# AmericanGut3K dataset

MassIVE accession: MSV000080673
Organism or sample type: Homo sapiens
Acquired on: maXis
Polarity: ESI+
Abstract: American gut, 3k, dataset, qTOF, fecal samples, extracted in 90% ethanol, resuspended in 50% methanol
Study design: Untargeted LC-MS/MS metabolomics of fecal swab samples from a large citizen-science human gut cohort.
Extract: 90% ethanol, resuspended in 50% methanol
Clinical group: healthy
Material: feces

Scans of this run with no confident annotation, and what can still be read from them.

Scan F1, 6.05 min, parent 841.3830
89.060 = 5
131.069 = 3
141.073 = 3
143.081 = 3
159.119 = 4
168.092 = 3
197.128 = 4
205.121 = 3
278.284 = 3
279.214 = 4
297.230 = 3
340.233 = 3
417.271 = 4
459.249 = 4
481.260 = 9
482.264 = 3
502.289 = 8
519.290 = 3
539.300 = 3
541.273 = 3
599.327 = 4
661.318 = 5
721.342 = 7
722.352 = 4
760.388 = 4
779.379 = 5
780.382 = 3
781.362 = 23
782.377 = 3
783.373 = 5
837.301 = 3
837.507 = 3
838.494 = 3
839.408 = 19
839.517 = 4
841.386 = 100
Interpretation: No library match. No formula scored well. Neutral losses: C6H12O6 to 661.318. Low-mass fragments fit 89.060 C4H9O2+. Often a marker: 89.060 (polyethylene glycol unit); isomers are possible.

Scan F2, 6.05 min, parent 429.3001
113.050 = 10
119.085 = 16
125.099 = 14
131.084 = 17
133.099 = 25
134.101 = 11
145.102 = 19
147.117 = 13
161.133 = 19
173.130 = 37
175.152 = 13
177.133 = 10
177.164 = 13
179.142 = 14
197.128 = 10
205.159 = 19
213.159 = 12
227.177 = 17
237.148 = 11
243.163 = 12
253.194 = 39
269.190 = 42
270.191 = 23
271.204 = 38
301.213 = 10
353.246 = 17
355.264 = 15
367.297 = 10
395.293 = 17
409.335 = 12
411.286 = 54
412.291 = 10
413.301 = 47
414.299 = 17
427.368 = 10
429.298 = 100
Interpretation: Ion formula probably C27H41O4+.

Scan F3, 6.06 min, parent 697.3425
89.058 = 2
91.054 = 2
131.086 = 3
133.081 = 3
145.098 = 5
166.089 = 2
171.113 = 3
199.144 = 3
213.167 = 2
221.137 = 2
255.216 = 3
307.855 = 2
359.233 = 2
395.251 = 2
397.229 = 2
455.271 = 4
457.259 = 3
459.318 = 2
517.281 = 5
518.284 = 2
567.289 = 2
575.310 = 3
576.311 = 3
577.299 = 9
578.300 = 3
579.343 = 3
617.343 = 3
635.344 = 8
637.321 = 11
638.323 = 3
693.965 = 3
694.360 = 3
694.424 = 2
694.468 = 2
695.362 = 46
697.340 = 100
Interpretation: Ion formula probably C33H54NaO14+. This scan alone may not settle the call.

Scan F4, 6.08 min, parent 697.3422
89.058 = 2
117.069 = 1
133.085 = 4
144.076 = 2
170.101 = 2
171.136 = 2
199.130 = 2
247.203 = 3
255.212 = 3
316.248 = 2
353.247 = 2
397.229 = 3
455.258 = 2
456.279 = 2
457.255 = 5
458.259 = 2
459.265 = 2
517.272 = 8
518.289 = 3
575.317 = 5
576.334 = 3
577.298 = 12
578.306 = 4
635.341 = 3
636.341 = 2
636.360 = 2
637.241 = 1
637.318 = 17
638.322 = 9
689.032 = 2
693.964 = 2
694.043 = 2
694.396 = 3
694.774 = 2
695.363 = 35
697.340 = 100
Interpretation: Ion formula probably C33H54NaO14+. This scan alone may not settle the call. (p = 0.81).
Peak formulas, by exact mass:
697.340 = C33H54NaO14+ (precursor)
517.272 = C27H42NaO8+
457.255 = C25H38NaO6+
199.130 = C9H20NaO3+
171.136 = C10H19O2+
133.085 = C6H13O3+
117.069 = C9H9+

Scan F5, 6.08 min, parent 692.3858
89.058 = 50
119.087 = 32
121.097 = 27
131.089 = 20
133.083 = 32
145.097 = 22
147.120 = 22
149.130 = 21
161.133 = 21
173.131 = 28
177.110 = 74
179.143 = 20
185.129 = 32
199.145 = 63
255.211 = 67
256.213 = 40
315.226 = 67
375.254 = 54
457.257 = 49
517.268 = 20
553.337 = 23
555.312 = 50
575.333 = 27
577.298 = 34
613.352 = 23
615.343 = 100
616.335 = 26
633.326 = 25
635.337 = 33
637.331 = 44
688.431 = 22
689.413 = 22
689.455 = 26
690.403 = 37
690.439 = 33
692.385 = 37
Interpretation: Ion formula probably C33H58NO14+. This scan alone may not settle the call. Some main peaks are unassigned, so the spectrum may be mixed.

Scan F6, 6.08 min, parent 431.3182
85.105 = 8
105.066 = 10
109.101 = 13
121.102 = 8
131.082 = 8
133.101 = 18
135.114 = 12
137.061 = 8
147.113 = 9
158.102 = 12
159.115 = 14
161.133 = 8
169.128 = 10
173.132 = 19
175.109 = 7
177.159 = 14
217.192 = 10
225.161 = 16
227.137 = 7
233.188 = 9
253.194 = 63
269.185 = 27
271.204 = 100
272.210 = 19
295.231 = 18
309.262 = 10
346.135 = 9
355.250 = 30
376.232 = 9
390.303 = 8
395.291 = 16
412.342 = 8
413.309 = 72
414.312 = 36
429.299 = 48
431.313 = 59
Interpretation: C27H43O4+; most likely C27H42O4 as [M+H]+. No structure assigned. This scan alone may not settle the call. (p = 0.80).
Peak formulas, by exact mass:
431.313 = C27H43O4+ (precursor)
395.291 = C27H39O2+
272.210 = C19H28O+•
271.204 = C19H27O+
253.194 = C19H25+
233.188 = C16H25O+
225.161 = C17H21+
217.192 = C16H25+
173.132 = C13H17+
159.115 = C12H15+
133.101 = C10H13+
109.101 = C8H13+
Chance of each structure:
Paniculogenin, CC1COC2(OC3CC4C5CC(O)C6CC(O)CCC6(C)C5CCC4(C)C3C2C)C(O)C1 as [M+H-H2O]+: 6%
Nuatigenin, CC1C2C(CC3C4CC=C5CC(O)CCC5(C)C4CCC32C)OC12CCC(C)(CO)O2 as [M+H]+: 3%
CC1C2C(CC3C4CCC5CC(O)CCC5(C)C4C=CC32C)OC12CCC(C)(O)CO2 as [M+H]+: 3%
Isonarthogenin, CC1C2C(CC3C4CC=C5CC(O)CCC5(C)C4CCC32C)OC12CCC(CO)CO2 as [M+H]+: 3%
other: 85%

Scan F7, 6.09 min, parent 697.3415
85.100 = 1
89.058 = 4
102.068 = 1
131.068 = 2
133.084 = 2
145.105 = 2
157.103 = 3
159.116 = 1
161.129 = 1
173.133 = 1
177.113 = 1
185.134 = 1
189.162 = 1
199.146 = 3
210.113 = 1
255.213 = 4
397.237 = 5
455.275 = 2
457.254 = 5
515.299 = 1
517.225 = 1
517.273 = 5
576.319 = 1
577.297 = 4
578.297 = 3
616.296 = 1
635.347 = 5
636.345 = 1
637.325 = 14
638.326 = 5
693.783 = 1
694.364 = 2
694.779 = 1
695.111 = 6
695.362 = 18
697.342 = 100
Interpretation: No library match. No formula scored well. Neutral losses: C6H12O6 to 517.273. Low-mass fragments fit 159.116 C12H15+, 89.058 C4H9O2+, 85.100 C6H13+. Often a marker: 89.058 (polyethylene glycol unit); isomers are possible.

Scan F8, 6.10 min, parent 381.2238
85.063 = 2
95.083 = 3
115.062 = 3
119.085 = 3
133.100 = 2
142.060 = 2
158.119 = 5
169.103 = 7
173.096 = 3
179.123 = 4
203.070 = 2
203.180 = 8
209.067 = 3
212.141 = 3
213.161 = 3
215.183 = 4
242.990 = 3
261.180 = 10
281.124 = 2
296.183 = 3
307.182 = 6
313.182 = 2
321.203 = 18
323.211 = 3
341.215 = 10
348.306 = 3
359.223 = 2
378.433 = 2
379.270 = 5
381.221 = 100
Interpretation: Ion formula probably C19H34NaO6+. This scan alone may not settle the call.

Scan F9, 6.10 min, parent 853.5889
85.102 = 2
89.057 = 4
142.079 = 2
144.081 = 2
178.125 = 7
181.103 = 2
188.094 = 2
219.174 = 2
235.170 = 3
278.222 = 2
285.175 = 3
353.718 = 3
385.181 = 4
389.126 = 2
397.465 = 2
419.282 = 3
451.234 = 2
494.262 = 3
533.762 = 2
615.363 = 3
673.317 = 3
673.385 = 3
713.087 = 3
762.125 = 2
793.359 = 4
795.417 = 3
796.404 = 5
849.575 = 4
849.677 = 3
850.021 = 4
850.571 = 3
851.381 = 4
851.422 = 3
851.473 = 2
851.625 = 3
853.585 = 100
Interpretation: Ion formula probably C42H86NaO15+. This ion alone may not settle the call.

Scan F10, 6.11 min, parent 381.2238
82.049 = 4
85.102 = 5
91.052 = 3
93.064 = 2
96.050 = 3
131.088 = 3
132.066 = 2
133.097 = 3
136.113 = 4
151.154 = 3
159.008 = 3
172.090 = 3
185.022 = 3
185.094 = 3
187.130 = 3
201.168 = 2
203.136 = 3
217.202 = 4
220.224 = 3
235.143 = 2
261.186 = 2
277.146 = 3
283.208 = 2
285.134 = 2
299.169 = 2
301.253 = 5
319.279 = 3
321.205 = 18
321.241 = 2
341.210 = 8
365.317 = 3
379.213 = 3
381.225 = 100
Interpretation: Ion formula probably C19H34NaO6+. This scan alone may not settle the call.

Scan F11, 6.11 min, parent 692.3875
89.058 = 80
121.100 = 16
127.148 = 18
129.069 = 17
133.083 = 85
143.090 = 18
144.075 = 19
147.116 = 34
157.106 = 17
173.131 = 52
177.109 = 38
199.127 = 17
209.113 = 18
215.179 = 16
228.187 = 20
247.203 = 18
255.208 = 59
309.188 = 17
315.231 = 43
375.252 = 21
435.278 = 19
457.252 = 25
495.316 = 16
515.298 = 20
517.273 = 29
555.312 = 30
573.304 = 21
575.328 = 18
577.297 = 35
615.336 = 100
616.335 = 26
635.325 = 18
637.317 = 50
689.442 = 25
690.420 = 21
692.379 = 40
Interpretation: Ion formula probably C33H58NO14+. (p = 0.65).
Peak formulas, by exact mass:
692.379 = C33H58NO14+ (precursor)
635.325 = C30H51O14+
615.336 = C31H51O12+
577.297 = C31H45O10+
575.328 = C28H49NO11+•
573.304 = C32H45O9+
555.312 = C29H47O10+
515.298 = C30H43O7+
375.252 = C23H35O4+
315.231 = C21H31O2+
309.188 = C14H29O7+
255.208 = C19H27+
247.203 = C17H27O+
228.187 = C17H24+•
215.179 = C16H23+
173.131 = C13H17+
147.116 = C11H15+
129.069 = C10H9+
127.148 = C9H19+
121.100 = C9H13+
89.058 = C4H9O2+

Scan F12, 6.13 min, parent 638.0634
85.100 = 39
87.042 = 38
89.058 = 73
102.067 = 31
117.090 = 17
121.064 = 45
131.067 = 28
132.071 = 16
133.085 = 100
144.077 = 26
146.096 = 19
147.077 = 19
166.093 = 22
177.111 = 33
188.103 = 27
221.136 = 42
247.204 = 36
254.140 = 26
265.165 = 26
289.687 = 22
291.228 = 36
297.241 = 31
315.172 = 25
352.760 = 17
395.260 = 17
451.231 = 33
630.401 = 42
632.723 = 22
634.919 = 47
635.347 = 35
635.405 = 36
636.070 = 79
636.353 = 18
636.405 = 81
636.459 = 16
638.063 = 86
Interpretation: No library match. No formula scored well. Low-mass fragments fit 146.096 C10H12N+, 133.085 C6H13O3+, 89.058 C4H9O2+, 85.100 C6H13+. Often a marker: 133.085 (polyethylene glycol unit), 89.058 (polyethylene glycol unit); isomers are possible.

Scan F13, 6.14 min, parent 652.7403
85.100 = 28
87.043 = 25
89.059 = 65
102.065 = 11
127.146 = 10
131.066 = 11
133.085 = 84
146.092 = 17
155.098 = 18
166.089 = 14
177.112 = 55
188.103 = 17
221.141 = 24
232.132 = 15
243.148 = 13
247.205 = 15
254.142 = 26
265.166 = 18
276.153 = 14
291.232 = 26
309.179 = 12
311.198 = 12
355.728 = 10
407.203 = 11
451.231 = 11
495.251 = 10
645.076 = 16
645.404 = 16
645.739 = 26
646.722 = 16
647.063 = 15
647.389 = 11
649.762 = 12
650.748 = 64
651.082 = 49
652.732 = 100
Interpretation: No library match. No formula scored well. Low-mass fragments fit 127.146 C9H19+, 102.065 C3H8N3O+, 89.059 C4H9O2+, 87.043 C4H7O2+, 85.100 C6H13+. Often a marker: 89.059 (polyethylene glycol unit); isomers are possible.

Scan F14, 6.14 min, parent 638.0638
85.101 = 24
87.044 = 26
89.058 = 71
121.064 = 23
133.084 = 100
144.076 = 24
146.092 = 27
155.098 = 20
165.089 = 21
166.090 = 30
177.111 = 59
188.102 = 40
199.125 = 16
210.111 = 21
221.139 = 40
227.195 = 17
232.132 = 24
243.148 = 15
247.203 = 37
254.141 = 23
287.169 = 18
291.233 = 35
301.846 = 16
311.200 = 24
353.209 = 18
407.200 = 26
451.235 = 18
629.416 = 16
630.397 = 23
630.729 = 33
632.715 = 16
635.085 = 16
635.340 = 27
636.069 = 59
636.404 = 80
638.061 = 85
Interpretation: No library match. No formula scored well. Low-mass fragments fit 87.044 C4H7O2+, 85.101 C6H13+.

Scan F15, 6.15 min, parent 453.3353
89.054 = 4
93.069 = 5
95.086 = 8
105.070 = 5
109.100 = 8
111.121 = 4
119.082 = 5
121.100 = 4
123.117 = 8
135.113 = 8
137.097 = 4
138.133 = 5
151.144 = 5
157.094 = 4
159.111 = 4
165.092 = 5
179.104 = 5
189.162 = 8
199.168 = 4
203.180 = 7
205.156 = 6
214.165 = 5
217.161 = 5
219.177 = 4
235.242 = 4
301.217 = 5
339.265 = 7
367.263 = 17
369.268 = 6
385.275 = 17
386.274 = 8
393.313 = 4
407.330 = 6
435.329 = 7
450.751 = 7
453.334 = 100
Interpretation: Ion formula probably C30H45O3+. This scan alone may not settle the call.
